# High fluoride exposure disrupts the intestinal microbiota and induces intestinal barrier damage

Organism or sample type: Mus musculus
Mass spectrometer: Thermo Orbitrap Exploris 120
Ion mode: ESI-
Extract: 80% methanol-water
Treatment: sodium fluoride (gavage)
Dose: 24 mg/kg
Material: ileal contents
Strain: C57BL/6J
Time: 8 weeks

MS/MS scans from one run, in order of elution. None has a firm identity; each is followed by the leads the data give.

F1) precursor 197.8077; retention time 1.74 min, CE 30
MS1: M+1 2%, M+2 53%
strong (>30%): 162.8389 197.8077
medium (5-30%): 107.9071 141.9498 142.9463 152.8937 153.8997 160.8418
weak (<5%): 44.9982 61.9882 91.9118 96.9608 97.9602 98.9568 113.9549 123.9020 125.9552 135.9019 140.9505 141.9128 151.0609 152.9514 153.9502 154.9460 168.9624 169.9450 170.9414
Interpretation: Likely inorganic or metal-containing ion. This scan alone may not settle the call. Confidence 0.78.

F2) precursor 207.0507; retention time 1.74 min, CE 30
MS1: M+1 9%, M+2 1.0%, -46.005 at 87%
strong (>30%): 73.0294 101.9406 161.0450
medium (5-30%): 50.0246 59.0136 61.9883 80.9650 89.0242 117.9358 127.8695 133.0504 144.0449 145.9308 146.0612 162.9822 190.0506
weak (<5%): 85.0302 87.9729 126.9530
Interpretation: The ion is C7H11O7-. This scan alone may not settle the call. Confidence 0.96.
Peak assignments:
- 161.0450 C6H9O5- loss of CH2O2
- 133.0504 C5H9O4- loss of C2H2O3
- 89.0242 C3H5O3- loss of C4H6O4
- 85.0302 C4H5O2- loss of C3H6O5
- 73.0294 C3H5O2- loss of C4H6O5
- 59.0136 C2H3O2- loss of C5H8O5

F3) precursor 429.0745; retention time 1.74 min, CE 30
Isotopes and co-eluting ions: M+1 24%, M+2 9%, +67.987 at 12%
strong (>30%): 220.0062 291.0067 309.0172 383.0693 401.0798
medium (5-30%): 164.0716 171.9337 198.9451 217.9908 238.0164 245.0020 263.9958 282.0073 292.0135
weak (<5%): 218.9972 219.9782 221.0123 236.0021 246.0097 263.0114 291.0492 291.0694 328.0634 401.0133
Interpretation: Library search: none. Formula: undetermined. Mass differences fit CO to 401.0798, CH2O2 to 383.0693.

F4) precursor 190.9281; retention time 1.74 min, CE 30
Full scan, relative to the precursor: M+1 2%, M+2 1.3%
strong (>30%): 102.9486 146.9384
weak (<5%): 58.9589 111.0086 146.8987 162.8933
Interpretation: Likely inorganic or metal-containing ion. Confidence 0.80.

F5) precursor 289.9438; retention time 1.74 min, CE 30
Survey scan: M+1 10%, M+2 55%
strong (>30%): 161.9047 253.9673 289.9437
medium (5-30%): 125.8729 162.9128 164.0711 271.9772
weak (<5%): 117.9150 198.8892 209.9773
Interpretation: Likely inorganic or metal-containing ion. Confidence 0.80.

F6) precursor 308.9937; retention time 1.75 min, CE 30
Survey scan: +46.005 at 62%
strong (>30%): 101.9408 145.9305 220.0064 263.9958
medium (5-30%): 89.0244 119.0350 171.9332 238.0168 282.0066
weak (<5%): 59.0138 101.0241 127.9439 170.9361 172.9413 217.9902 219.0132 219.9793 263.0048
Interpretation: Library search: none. Formula: undetermined.

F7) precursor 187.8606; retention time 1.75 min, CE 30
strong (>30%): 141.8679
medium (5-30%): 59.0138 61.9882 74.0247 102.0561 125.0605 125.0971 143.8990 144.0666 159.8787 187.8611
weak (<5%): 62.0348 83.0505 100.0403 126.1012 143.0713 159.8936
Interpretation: Likely inorganic or metal-containing ion. Confidence 0.80. The spectrum may be mixed.

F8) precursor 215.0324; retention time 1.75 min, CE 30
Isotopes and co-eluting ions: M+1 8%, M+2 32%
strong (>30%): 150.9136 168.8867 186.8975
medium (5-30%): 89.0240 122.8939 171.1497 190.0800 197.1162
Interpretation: Likely inorganic or metal-containing ion. Confidence 0.80.
